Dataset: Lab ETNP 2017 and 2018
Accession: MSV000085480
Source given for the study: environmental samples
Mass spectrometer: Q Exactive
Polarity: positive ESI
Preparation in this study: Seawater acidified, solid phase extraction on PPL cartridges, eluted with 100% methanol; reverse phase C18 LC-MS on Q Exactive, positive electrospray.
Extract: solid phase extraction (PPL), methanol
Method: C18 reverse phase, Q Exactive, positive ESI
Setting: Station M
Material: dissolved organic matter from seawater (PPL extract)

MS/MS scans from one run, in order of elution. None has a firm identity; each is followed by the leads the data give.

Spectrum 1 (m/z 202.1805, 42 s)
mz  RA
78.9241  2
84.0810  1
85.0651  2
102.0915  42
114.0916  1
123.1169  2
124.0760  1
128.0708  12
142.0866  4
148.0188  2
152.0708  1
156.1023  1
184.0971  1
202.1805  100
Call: Peaks explained: 123.1169 C9H15+, 102.0915 C5H12NO+, 85.0651 C5H9O+. Tentatively 4-Hydroxy-1-(2-hydroxyethyl)-2,2,6,6-tetramethylpiperidine, CC1(C)CC(O)CC(C)(C)N1CCO or a related isomer (C11H23NO2, [M+H]+).
Candidates for C11H23NO2 [M+H]+, with the chance of each: 4-Hydroxy-1-(2-hydroxyethyl)-2,2,6,6-tetramethylpiperidine, CC1(C)CC(O)CC(C)(C)N1CCO, p=27% | other, p=73%

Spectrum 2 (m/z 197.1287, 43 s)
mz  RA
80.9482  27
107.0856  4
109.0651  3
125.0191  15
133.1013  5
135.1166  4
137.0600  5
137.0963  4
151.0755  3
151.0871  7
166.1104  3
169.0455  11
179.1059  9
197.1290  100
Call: Neutral losses: C2H6O to 151.0871. Ion formula probably C10H17N2O2+. This spectrum alone may not be enough to confirm it.

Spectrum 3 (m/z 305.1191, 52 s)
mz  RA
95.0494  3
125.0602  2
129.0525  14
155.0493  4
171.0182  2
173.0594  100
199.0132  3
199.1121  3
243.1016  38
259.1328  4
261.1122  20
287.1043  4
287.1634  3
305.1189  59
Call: Ion formula probably C20H17O3+.

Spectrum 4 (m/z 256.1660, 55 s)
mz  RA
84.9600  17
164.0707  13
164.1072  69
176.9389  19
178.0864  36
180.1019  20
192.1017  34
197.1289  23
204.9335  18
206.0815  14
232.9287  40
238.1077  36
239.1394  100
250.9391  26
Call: Neutral losses: NH3 to 239.1394. By mass alone: 164.1072 C10H14NO+.

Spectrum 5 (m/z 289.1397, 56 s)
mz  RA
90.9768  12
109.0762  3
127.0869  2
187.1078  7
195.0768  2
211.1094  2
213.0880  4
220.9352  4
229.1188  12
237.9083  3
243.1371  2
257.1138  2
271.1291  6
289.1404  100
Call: Neutral losses: H2O to 271.1291, C2H4O2 to 229.1188, C6H10O5 to 127.0869, C6H12O6 to 109.0762. C12H21N2O6+; most likely C12H20N2O6 as [M+H]+. No structure assigned.
Candidates for C12H20N2O6 [M+H]+, with the chance of each: CN=C1CC(O)(CO)CC(NC(CO)C(=O)O)=C1OC, p=13% | CC(=O)NC1C(O)OC(C)C(OC(C)=O)C1NC(C)=O, p=11% | other, p=76%

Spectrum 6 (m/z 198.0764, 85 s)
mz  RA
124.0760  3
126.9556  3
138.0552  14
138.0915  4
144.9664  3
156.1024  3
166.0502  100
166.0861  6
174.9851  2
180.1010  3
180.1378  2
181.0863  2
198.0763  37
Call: Neutral losses: CH4O to 166.0502, C2H4O2 to 138.0552. Peaks explained: 166.0502 C8H8NO3+, 138.0552 C7H8NO2+. C9H12NO4+; most likely C9H11NO4 as [M+H]+. No structure assigned.

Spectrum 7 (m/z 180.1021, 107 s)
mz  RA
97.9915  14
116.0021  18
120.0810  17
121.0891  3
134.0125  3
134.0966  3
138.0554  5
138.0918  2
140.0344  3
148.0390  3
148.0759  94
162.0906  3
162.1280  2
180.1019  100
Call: Neutral losses: CH4O to 148.0759, C2H4O2 to 120.0810. Assigned ions: 148.0759 C9H10NO+, 138.0554 C7H8NO2+, 120.0810 C8H10N+. C10H14NO2+; most likely C10H13NO2 as [M+H]+. No structure assigned.

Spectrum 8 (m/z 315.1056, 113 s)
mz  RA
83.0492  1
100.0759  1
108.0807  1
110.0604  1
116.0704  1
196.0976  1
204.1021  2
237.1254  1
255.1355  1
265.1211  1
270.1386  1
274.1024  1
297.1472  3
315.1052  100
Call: Ion formula probably C12H20NaO8+. This ion alone may not settle the call.

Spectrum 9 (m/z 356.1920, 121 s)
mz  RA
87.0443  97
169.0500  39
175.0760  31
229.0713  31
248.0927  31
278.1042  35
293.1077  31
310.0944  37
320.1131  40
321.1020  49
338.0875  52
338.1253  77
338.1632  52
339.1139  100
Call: By mass alone: 87.0443 C4H7O2+.

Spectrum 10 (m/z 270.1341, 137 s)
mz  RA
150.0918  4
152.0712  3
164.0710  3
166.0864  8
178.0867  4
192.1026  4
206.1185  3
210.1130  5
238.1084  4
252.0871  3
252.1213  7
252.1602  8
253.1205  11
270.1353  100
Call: Neutral losses: CH4O to 238.1084, C2H4O2 to 210.1130, CH2O2 + H2O to 206.1185. Ion formula probably C13H20NO5+.

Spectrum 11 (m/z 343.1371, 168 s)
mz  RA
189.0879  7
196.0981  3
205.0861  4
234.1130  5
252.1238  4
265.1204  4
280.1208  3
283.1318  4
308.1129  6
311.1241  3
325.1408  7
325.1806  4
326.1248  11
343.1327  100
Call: No annotation.

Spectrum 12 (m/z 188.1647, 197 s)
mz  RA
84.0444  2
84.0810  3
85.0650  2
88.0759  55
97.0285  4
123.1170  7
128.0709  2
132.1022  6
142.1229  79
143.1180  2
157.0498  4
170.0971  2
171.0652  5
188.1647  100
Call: Neutral losses: C2H6O to 142.1229. Fragment formulas: 142.1229 C8H16NO+, 88.0759 C4H10NO+. C10H22NO2+; most likely C10H21NO2 as [M+H]+. No structure assigned.

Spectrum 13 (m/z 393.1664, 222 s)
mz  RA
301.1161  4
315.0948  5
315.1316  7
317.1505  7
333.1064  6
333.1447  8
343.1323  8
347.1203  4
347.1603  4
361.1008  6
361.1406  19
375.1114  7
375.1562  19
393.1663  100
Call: Neutral losses: H2O to 375.1562, CH4O to 361.1406, CH2O2 to 347.1603, C2H4O2 to 333.1447. Candidate ion formulas, none certain: C19H25N2O7+ (47% of fragment height). Top candidate: [M+H]+ of C19H24N2O7. Assuming C19H25N2O7+: fragments: 375.1562 C19H23N2O6+, 361.1406 C18H21N2O6+, 333.1447 C17H21N2O5+, 317.1505 C17H21N2O4+.

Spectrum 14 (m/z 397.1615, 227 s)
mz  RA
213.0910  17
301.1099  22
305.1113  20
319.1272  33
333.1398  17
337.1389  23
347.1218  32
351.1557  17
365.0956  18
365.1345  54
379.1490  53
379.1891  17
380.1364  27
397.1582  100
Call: Neutral losses: CH4O to 365.1345, CH2O2 to 351.1557. Ion formula probably C18H25N2O8+. This ion alone may not settle the call.

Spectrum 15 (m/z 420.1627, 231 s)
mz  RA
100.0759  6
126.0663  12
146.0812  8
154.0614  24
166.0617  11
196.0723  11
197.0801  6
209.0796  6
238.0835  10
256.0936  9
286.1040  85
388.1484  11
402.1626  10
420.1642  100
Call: Ion formula probably C19H27NNaO8+. This ion alone may not settle the call.

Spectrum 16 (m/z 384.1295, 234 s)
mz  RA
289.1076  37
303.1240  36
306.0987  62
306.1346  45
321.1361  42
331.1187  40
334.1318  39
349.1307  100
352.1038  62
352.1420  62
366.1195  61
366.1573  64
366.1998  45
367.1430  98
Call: Neutral losses: H2O to 366.1195, CH4O to 352.1038.

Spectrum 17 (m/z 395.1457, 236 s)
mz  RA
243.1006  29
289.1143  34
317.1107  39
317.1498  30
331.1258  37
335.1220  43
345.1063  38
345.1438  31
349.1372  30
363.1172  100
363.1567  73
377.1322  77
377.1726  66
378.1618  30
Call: No annotation.

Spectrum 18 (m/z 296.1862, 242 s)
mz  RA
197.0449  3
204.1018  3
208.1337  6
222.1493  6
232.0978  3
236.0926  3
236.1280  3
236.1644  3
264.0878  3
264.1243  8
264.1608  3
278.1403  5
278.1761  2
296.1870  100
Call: Neutral losses: H2O to 278.1761, CH4O to 264.1608, C2H4O2 to 236.1644. Ion formula probably C16H26NO4+. This scan alone may not settle the call.

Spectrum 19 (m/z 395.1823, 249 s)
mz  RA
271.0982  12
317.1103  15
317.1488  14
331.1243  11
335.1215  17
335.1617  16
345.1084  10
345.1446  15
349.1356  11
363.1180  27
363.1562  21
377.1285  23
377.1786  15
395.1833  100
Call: Neutral losses: CH4O to 363.1562, C2H4O2 to 335.1617.

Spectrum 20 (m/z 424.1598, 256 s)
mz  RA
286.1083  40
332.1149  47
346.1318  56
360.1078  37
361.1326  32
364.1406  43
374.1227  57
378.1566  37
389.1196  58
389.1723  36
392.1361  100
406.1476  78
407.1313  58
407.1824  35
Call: Ion formula probably C20H26NO9+. This ion alone may not settle the call.

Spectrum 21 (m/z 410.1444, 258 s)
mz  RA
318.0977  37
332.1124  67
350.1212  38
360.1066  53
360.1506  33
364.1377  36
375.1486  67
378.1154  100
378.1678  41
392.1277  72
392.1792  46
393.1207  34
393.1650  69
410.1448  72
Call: Ion formula probably C19H24NO9+. This ion alone may not settle the call.

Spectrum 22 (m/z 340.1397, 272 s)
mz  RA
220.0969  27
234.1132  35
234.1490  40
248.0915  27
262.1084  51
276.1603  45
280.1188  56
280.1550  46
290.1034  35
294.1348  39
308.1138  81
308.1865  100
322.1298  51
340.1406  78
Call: Neutral losses: H2O to 322.1298, CH4O to 308.1138, CH2O2 to 294.1348, C2H4O2 to 280.1188. Main product ions: 308.1138 C15H18NO6+, 280.1188 C14H18NO5+. Ion formula C16H22NO7+; adduct and structure open.

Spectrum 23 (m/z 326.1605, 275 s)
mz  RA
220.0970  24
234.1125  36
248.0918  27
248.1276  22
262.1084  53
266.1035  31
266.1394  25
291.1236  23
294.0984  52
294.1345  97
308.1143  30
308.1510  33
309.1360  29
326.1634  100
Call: Neutral losses: H2O to 308.1510, CH4O to 294.1345, H2O + NH3 to 291.1236, C2H4O2 to 266.1394.

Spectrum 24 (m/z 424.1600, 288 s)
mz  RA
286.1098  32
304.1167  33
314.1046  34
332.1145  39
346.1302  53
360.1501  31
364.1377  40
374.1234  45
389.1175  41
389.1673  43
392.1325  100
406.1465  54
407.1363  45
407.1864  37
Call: Ion formula probably C20H26NO9+. This ion alone may not settle the call.

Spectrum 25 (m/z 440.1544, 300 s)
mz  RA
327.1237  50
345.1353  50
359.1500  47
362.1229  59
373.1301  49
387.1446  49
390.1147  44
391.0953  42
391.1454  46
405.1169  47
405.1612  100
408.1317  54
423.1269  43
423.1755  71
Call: Neutral losses: NH3 to 423.1269, H2O + NH3 to 405.1169.

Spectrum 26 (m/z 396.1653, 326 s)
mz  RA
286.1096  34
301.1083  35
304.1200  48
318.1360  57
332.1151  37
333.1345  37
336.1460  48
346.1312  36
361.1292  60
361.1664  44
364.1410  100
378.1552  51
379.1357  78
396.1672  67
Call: Neutral losses: H2O to 378.1552, H2O + NH3 to 361.1292. Ion formula C19H26NO8+; adduct and structure open.

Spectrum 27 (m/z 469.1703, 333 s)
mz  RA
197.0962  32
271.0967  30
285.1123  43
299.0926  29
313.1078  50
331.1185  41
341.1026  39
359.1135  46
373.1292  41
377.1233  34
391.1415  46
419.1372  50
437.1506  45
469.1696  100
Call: Ion formula probably C22H29O11+.

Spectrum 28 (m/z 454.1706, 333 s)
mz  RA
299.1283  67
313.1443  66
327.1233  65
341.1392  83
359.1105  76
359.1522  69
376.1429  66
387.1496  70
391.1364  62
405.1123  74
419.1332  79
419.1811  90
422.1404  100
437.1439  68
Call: Neutral losses: NH3 to 437.1439, H2O + NH3 to 419.1332. Ion formula C21H28NO10+; adduct and structure open.

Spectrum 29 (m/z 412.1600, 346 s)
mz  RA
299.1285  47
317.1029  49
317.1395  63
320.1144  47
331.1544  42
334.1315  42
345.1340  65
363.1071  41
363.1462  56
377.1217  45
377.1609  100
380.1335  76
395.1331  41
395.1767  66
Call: Neutral losses: NH3 to 395.1331, CH4O to 380.1335. Ion formula probably C19H26NO9+.
